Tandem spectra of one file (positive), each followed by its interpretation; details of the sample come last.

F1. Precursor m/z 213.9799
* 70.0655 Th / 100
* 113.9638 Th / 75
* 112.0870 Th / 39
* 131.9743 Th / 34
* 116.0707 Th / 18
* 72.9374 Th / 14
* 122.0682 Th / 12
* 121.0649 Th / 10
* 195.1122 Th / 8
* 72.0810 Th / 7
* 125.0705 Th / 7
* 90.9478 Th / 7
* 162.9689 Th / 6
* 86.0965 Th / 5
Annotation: Reads as inorganic or metal-containing ion. Confidence 0.80. RT = 26 s

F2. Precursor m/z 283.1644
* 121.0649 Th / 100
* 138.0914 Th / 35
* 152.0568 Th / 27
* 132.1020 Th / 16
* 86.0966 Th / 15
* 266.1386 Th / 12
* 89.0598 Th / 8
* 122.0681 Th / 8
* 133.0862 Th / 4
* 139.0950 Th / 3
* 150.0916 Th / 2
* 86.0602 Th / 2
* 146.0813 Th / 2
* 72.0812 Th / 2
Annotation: Ion formula probably C14H23N2O4+. Confidence 0.67. RT = 26 s.
Annotated peaks: 266.1386 = C14H20NO4+ (loss of NH3); 138.0914 = C8H12NO+; 132.1020 = C6H14NO2+; 121.0649 = C8H9O+; 86.0966 = C5H12N+

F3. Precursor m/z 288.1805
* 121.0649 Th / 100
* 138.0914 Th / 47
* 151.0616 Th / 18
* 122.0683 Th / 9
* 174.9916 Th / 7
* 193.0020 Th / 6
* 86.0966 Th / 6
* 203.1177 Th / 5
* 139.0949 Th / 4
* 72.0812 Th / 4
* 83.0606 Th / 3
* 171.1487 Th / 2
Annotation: Fragments with one fitting formula: 86.0966 C5H12N+. Tentative formulas, best first: C14H26NO5+ (52% of fragment height). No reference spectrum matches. RT = 26 s

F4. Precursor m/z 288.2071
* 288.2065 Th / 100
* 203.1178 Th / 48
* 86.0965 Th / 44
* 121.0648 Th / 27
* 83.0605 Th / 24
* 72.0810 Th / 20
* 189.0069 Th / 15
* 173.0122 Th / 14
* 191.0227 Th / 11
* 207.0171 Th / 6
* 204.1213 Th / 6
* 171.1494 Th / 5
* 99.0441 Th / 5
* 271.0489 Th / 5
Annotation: Likely formula C17H25N3O ([M+H]+, ion C17H26N3O+). Confidence 0.84. RT = 31 s.
Annotated peaks: 288.2065 = C17H26N3O+ precursor; 203.1178 = C12H15N2O+ (loss of C5H11N); 171.1494 = C9H19N2O+; 121.0648 = C8H9O+; 86.0965 = C5H12N+; 83.0605 = C4H7N2+; 72.0810 = C4H10N+
Ranked candidates for C17H25N3O [M+H]+: Proxazole, CCC(c1ccccc1)c1noc(CCN(CC)CC)n1: 0.25; none of these: 0.75

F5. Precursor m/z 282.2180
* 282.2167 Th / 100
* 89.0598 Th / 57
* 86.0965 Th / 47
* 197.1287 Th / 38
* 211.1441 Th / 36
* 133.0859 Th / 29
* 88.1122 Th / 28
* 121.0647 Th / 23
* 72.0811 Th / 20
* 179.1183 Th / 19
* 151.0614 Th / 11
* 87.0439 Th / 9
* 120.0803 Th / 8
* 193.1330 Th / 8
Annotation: Fragments with one fitting formula: 120.0803 C8H10N+, 89.0598 C4H9O2+, 88.1122 C5H14N+, 87.0439 C4H7O2+, 86.0965 C5H12N+, 72.0811 C4H10N+. No formula scored well. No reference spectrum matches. RT = 34 s

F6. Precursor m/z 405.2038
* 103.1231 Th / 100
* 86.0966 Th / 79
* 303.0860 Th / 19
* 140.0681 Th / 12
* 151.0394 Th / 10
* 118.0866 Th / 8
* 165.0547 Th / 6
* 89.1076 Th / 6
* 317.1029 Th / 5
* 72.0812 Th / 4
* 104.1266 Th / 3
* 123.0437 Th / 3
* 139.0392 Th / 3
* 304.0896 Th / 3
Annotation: Fragments with one fitting formula: 118.0866 C5H12NO2+, 103.1231 C5H15N2+, 89.1076 C4H13N2+, 86.0966 C5H12N+. No formula scored well. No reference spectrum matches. RT = 39 s

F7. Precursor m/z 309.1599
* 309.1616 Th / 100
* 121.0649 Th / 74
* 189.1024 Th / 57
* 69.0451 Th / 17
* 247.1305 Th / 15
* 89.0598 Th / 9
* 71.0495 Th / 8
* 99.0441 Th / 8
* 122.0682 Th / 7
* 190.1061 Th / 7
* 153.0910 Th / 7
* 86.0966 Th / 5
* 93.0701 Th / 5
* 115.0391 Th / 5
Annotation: Likely formula C19H20N2O2 ([M+H]+, ion C19H21N2O2+). Confidence 0.83. RT = 113 s.
Annotated peaks: 309.1616 = C19H21N2O2+ precursor; 189.1024 = C11H13N2O+; 153.0910 = C9H13O2+; 121.0649 = C8H9O+; 99.0441 = C5H7O2+; 93.0701 = C7H9+; 86.0966 = C5H12N+; 71.0495 = C4H7O+; 69.0451 = C3H5N2+

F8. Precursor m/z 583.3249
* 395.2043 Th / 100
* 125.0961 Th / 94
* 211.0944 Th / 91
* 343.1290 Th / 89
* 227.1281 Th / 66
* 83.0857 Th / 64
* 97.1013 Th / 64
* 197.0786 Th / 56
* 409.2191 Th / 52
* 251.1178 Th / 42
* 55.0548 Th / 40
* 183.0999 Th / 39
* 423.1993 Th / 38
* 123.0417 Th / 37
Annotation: Fragments with one fitting formula: 97.1013 C7H13+, 83.0857 C6H11+, 55.0548 C4H7+. No formula scored well. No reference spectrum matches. RT = 208 s

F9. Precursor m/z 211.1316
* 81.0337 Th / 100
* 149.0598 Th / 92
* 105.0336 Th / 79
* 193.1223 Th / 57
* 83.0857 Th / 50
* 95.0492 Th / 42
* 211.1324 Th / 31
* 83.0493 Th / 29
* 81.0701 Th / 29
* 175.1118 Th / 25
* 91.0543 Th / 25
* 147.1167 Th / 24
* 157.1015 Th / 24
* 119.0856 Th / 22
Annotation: Likely formula C12H18O3 ([M+H]+, ion C12H19O3+). This scan alone may not settle the call. Confidence 0.82. RT = 231 s.
Annotated peaks: 211.1324 = C12H19O3+ precursor; 193.1223 = C12H17O2+ (loss of H2O); 175.1118 = C12H15O+ (loss of 2 H2O); 157.1015 = C12H13+ (loss of 3 H2O); 149.0598 = C9H9O2+ (loss of C3H10O); 147.1167 = C11H15+ (loss of CH2O2 + H2O); 119.0856 = C9H11+ (loss of C3H8O3); 105.0336 = C7H5O+; 95.0492 = C6H7O+; 91.0543 = C7H7+; 83.0857 = C6H11+; 83.0493 = C5H7O+; 81.0701 = C6H9+; 81.0337 = C5H5O+

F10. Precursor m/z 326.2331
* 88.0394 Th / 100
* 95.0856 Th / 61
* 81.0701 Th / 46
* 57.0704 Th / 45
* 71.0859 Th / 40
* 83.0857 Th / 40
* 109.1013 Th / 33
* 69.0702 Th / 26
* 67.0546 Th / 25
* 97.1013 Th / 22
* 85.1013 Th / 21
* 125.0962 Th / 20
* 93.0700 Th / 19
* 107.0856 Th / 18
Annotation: Tentatively N-Myristoyl Aspartic acid, CCCCCCCCCCCCCC(=O)NC(CC(=O)O)C(=O)O or a related isomer (C18H33NO5, [M+H-H2O]+). Confidence 0.50. RT = 238 s.
Annotated peaks: 125.0962 = C8H13O+; 109.1013 = C8H13+; 107.0856 = C8H11+; 97.1013 = C7H13+; 95.0856 = C7H11+; 93.0700 = C7H9+; 88.0394 = C3H6NO2+; 85.1013 = C6H13+; 83.0857 = C6H11+; 81.0701 = C6H9+; 71.0859 = C5H11+; 69.0702 = C5H9+; 67.0546 = C5H7+; 57.0704 = C4H9+
Ranked candidates for C18H33NO5 [M+H-H2O]+: N-Myristoyl Aspartic acid, CCCCCCCCCCCCCC(=O)NC(CC(=O)O)C(=O)O: 0.26; none of these: 0.74

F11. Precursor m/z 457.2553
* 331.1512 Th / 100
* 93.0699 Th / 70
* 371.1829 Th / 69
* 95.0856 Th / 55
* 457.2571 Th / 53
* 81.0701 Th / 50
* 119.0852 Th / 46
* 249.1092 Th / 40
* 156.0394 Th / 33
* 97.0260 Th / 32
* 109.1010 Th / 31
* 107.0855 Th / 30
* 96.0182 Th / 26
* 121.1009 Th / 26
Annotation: Ion formula probably C25H38NaO6+. Confidence 0.51. RT = 244 s.
Annotated peaks: 457.2571 = C25H38NaO6+ precursor; 371.1829 = C20H28NaO5+ (loss of C5H10O); 331.1512 = C17H24NaO5+; 249.1092 = C12H18NaO4+; 121.1009 = C9H13+; 119.0852 = C9H11+; 109.1010 = C8H13+; 107.0855 = C8H11+; 97.0260 = C3H6NaO2+; 95.0856 = C7H11+; 93.0699 = C7H9+; 81.0701 = C6H9+

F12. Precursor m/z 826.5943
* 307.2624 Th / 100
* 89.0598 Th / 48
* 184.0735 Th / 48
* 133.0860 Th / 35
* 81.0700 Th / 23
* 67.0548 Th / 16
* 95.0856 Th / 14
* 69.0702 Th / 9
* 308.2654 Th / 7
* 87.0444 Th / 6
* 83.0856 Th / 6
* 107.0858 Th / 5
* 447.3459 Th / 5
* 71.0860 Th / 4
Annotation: Fragments with one fitting formula: 107.0858 C8H11+, 95.0856 C7H11+, 89.0598 C4H9O2+, 87.0444 C4H7O2+, 83.0856 C6H11+, 81.0700 C6H9+, 69.0702 C5H9+, 67.0548 C5H7+. No formula scored well. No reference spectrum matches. RT = 300 s

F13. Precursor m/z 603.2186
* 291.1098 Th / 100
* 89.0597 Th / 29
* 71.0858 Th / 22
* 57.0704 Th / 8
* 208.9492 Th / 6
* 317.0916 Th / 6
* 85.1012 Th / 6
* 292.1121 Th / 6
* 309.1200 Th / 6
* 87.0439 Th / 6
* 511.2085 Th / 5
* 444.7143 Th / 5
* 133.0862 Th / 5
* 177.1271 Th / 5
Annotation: Fragments with one fitting formula: 89.0597 C4H9O2+, 87.0439 C4H7O2+, 85.1012 C6H13+, 71.0858 C5H11+, 57.0704 C4H9+. No formula scored well. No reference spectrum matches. RT = 337 s

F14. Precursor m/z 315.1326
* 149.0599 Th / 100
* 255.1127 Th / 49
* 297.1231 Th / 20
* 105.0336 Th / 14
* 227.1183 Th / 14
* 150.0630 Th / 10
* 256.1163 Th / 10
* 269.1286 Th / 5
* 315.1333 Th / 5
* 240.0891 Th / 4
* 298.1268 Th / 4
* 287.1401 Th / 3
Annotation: Likely formula C17H18N2O4 ([M+H]+, ion C17H19N2O4+). Confidence 0.78. RT = 337 s.
Annotated peaks: 315.1333 = C17H19N2O4+ precursor; 297.1231 = C17H17N2O3+ (loss of H2O); 269.1286 = C16H17N2O2+ (loss of CH2O2); 255.1127 = C15H15N2O2+ (loss of C2H4O2); 227.1183 = C14H15N2O+ (loss of C3H4O3); 149.0599 = C9H9O2+; 105.0336 = C7H5O+

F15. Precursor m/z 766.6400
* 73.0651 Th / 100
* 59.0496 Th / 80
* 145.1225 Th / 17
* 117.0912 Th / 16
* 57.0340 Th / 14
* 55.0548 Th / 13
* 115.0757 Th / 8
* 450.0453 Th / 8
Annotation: Fragments with one fitting formula: 59.0496 C3H7O+, 57.0340 C3H5O+, 55.0548 C4H7+. No formula scored well. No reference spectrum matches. RT = 350 s

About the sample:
Source: Homo sapiens
Mass spectrometer: Q Exactive
Study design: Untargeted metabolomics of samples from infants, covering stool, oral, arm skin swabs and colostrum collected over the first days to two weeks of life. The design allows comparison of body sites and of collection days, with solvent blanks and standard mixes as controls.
Extract: ethanol-water (9:1)
Material: feces
Time: day 6
Method: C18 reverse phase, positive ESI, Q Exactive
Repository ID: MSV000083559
